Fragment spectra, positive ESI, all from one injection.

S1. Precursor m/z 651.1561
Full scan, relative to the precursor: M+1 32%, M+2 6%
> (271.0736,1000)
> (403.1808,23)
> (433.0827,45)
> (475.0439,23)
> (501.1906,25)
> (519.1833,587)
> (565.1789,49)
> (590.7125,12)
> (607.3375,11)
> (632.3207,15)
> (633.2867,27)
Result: Ion formula C29H31O17+; adduct and structure open. A better scan would help confirm this. RT = 92.8 min Collision energy 35.

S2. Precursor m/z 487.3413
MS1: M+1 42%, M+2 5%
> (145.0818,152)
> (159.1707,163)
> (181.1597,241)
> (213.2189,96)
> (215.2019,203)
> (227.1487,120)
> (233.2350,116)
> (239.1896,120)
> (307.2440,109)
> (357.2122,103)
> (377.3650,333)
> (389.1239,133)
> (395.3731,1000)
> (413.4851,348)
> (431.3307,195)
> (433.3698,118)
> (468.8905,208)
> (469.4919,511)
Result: Tentative composition C30H47O5+. Some main peaks are unassigned, so the spectrum may be mixed. RT = 92.5 min Collision energy 35.

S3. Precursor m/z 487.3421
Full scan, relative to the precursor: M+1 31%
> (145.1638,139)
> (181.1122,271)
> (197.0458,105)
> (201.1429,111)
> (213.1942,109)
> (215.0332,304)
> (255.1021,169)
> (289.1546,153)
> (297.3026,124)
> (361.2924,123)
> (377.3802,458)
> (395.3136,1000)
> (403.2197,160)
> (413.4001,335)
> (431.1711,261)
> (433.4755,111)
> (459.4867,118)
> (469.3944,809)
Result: Tentative composition C30H47O5+. Some main peaks are unassigned, so the spectrum may be mixed. RT = 92.5 min Collision energy 35.

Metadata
Listed for the study as a whole: Petroselinum crispum, blank sample
MS platform: LTQ-FT (Thermo Fisher Scientific)
Sample metadata: tissue: shoot; treatment: greenhouse grown, 34S labeled; cultivar: Paramount; organism: Petroselinum crispum
Data set: LC-MS analysis of parsley
